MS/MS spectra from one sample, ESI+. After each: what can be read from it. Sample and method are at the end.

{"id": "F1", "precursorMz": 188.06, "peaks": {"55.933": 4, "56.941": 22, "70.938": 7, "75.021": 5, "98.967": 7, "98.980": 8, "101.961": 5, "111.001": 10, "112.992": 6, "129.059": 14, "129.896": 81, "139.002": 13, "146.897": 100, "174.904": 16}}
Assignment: Reads as inorganic or metal-containing ion. Observed at 628 s.

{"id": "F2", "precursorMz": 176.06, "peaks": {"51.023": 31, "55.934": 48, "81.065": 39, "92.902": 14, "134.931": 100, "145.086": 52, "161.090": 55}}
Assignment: Reads as inorganic or metal-containing ion. A better scan would help confirm this. Observed at 625 s.

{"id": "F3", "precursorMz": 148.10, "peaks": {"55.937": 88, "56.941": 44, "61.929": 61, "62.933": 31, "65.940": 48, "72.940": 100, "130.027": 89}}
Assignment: Reads as inorganic or metal-containing ion. A better scan would help confirm this. Observed at 628 s.

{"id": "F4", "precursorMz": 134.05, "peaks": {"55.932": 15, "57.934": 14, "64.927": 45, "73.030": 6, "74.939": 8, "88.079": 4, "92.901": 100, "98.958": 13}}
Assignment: Reads as inorganic or metal-containing ion. Observed at 626 s.

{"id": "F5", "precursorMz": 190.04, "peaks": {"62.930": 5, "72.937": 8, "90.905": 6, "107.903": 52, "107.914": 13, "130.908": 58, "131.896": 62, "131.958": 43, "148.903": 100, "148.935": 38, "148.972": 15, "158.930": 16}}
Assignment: Reads as inorganic or metal-containing ion. A better scan would help confirm this. Observed at 625 s.

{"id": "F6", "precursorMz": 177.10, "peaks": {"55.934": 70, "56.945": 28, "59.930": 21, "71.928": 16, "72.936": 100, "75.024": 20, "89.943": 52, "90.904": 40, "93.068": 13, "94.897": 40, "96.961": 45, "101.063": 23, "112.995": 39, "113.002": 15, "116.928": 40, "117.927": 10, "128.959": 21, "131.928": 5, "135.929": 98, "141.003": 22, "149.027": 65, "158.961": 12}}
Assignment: Reads as inorganic or metal-containing ion. A better scan would help confirm this. Observed at 629 s.

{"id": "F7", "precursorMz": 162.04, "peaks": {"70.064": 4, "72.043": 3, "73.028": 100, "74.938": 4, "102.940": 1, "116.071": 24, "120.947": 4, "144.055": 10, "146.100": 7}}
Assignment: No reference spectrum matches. Formula: undetermined. Observed at 625 s.

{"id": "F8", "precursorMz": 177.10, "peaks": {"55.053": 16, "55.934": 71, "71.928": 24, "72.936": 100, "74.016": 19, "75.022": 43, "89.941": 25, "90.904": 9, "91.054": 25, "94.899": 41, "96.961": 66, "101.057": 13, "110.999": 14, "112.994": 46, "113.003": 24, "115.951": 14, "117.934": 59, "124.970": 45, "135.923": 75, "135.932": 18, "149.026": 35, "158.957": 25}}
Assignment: Reads as inorganic or metal-containing ion. Observed at 626 s.

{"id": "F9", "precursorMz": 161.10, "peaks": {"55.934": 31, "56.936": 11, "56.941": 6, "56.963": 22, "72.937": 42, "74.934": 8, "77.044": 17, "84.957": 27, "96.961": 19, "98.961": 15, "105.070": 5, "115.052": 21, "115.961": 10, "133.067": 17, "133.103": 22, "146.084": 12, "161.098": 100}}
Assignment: Reads as inorganic or metal-containing ion. A better scan would help confirm this. Observed at 626 s.

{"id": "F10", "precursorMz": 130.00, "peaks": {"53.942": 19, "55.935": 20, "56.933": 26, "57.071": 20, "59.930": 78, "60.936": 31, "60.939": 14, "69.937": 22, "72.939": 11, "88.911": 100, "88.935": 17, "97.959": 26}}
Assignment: Reads as inorganic or metal-containing ion. Observed at 627 s.

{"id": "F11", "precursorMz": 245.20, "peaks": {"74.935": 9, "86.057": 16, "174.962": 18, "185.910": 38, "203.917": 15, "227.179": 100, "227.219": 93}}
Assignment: Reads as inorganic or metal-containing ion. A better scan would help confirm this. Observed at 627 s.

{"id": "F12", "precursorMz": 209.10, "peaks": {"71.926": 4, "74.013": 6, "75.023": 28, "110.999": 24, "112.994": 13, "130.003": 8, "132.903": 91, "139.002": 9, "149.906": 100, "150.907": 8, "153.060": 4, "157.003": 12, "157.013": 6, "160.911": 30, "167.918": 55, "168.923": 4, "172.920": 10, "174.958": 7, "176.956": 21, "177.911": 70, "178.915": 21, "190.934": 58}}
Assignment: Reads as inorganic or metal-containing ion. Observed at 627 s.

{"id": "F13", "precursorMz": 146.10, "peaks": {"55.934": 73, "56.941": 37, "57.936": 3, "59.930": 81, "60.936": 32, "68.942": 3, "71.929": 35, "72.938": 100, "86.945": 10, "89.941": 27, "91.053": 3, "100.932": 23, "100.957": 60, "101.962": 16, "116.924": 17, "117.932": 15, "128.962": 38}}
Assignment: Reads as inorganic or metal-containing ion. Observed at 628 s.

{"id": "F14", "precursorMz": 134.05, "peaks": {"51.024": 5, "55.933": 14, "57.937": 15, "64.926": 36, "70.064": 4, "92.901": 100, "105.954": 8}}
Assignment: Reads as inorganic or metal-containing ion. Observed at 628 s.

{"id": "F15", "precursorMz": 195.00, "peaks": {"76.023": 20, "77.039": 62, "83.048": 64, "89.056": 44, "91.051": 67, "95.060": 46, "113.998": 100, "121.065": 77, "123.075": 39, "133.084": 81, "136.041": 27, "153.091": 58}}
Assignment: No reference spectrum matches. Formula: undetermined. Observed at 627 s.

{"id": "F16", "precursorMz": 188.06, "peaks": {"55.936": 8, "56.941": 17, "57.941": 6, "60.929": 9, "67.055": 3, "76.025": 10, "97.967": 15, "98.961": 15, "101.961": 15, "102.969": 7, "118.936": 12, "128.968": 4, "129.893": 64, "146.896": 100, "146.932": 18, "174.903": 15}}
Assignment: Reads as inorganic or metal-containing ion. Observed at 625 s.

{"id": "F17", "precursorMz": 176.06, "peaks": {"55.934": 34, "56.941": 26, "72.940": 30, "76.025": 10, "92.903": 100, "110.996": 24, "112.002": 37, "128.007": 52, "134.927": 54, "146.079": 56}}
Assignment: Reads as inorganic or metal-containing ion. A better scan would help confirm this. Observed at 628 s.

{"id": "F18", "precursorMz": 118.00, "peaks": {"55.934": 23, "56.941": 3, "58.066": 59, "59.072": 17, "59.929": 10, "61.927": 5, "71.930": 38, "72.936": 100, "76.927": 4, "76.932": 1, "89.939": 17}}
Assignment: Reads as inorganic or metal-containing ion. Observed at 626 s.

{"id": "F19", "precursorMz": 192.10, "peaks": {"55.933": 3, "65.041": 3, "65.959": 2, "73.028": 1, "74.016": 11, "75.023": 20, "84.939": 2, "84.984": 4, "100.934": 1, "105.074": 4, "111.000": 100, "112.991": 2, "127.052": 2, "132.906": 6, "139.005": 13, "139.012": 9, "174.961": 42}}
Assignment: Reads as inorganic or metal-containing ion. A better scan would help confirm this. Observed at 628 s.

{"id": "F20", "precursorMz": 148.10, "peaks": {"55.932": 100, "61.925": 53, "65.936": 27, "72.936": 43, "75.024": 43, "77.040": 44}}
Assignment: Reads as inorganic or metal-containing ion. A better scan would help confirm this. Observed at 626 s.

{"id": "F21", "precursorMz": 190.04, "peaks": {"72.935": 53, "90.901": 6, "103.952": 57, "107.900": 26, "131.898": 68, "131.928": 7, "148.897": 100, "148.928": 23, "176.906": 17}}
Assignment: Reads as inorganic or metal-containing ion. Observed at 628 s.

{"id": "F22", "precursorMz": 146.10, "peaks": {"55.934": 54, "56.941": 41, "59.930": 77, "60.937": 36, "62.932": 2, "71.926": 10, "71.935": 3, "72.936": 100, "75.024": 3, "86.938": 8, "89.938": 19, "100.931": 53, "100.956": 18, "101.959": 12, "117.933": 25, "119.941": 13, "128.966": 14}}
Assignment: Reads as inorganic or metal-containing ion. Observed at 626 s.

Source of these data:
Sample origin: Mus musculus
Mass spectrometer: ABI Sciex 5600 TripleTOF
Genotype: wild type
Material: serum
Treatment: PCB126
Run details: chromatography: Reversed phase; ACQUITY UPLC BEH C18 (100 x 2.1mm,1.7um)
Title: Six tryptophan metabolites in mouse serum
